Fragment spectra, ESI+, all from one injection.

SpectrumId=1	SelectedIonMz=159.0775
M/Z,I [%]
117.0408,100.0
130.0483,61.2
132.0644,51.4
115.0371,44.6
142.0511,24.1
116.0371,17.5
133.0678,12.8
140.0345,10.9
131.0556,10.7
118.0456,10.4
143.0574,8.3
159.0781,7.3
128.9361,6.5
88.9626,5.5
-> Neutral losses: NH3 to 142.0511. No confident formula. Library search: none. RT = 114 s

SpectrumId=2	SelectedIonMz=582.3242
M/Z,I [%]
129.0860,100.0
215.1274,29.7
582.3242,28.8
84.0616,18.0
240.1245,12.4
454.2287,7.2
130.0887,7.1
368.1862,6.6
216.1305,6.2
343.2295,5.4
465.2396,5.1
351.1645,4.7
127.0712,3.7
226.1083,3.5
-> Ion formula C26H44N7O8+; adduct and structure open. This scan alone may not settle the call. RT = 104 s

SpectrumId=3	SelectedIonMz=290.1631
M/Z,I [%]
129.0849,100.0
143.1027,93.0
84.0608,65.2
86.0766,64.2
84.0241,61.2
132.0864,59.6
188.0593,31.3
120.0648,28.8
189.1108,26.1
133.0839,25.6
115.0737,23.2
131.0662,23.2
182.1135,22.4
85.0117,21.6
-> No confident formula. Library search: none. RT = 117 s

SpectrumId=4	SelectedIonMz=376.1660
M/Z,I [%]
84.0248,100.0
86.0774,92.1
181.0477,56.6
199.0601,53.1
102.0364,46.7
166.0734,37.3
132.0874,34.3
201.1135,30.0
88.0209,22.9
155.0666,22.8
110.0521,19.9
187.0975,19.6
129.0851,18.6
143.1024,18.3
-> Tentative composition C19H23FN3O4+. This scan alone may not settle the call. RT = 107 s

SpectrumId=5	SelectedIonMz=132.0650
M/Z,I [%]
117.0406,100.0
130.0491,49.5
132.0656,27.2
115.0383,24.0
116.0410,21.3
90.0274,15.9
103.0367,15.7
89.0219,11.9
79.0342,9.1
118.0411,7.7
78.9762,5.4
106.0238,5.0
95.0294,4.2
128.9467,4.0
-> Neutral losses: NH3 to 115.0383. Low-mass fragments fit 130.0491 C5H8NO3+, 115.0383 C5H7O3+. No confident formula. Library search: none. RT = 115 s

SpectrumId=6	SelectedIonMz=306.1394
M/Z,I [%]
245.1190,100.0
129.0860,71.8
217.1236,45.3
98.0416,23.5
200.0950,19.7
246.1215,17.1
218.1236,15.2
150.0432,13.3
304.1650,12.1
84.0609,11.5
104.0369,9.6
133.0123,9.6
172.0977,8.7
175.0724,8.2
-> Low-mass fragments fit 172.0977 C8H14NO3+. No confident formula. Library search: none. RT = 116 s

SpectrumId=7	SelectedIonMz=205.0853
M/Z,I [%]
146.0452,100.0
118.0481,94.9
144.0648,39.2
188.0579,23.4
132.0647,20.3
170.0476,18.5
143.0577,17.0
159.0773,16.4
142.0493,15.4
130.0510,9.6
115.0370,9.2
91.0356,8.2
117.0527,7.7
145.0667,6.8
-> Neutral losses: NH3 to 188.0579, H2O + NH3 to 170.0476. No confident formula. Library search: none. RT = 111 s

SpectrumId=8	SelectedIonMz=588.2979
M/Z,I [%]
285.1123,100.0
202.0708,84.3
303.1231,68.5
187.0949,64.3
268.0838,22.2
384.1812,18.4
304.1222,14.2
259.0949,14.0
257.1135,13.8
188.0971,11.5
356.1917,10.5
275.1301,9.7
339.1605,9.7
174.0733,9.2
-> Tentative composition C24H42N7O10+. This scan alone may not settle the call. Confidence 0.75. RT = 115 s.
Peaks: m/z 202.0708 C8H12NO5+ | m/z 268.0838 C13H10N5O2+

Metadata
Acquired on: maXis
Preparation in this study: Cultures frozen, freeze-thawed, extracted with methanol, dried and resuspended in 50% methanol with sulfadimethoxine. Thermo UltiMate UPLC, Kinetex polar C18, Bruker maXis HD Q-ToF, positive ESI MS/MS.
Sample: strain: Olsenella sp. F0356; time: 72 h anaerobic incubation; method: polar C18 reverse phase, positive ESI, maXis Q-ToF; run type: medium control; extract: methanol; medium: reinforced clostridial medium with bile salts
Project: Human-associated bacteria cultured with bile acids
